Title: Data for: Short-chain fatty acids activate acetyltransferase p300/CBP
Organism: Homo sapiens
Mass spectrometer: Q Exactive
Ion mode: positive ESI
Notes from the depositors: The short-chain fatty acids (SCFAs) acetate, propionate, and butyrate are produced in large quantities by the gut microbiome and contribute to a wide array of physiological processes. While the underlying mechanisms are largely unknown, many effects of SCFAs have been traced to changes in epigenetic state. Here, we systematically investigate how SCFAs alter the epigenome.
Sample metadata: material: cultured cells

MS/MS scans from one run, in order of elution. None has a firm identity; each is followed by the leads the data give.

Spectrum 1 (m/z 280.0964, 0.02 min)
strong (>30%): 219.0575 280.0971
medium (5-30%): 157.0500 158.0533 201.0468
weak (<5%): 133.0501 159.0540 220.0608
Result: Tentative composition C18H16OP+. What was isolated is the M+1 isotope of that ion.

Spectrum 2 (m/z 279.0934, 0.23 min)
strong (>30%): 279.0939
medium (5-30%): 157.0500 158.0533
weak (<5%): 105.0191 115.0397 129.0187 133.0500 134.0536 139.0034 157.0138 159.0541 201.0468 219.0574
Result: Tentative composition C18H16OP+.

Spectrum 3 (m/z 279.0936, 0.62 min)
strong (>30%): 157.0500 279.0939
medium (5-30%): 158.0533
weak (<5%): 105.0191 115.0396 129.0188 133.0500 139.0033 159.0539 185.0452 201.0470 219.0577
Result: Tentative composition C18H16OP+.

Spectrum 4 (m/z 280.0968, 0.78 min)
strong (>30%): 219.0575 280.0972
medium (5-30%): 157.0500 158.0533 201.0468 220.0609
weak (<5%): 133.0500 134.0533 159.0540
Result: Tentative composition C18H16OP+. What was isolated is the M+1 isotope of that ion.

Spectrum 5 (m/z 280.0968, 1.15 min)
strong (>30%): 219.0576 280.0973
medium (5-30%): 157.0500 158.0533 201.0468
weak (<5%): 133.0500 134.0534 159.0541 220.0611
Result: Tentative composition C18H16OP+. What was isolated is the M+1 isotope of that ion.

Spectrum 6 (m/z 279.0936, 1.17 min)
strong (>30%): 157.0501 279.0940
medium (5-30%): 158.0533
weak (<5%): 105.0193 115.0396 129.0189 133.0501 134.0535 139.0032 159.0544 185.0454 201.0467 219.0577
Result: Tentative composition C18H16OP+.

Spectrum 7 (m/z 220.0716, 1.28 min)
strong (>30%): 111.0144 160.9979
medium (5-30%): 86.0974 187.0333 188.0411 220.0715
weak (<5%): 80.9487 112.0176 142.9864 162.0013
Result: Tentative composition C6H16NNaO4P+.
Structure candidates for C6H16NO4P [M+Na]+, most likely first: 2-[hydroxy(methoxy)phosphoryl]oxyethyl-trimethylazanium, COP(=O)([O-])OCC[N+](C)(C)C: 0.37; none of these: 0.63
Peaks: 86.0974: C5H12N+; 160.9979: C3H7NaO4P+; 220.0715: C6H16NNaO4P+ (precursor)

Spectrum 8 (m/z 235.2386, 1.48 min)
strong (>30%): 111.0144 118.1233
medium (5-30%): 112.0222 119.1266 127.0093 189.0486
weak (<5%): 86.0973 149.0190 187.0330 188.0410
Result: Tentative composition C12H31N2O2+.
Peaks: 86.0973: C5H12N+; 118.1233: C6H16NO+
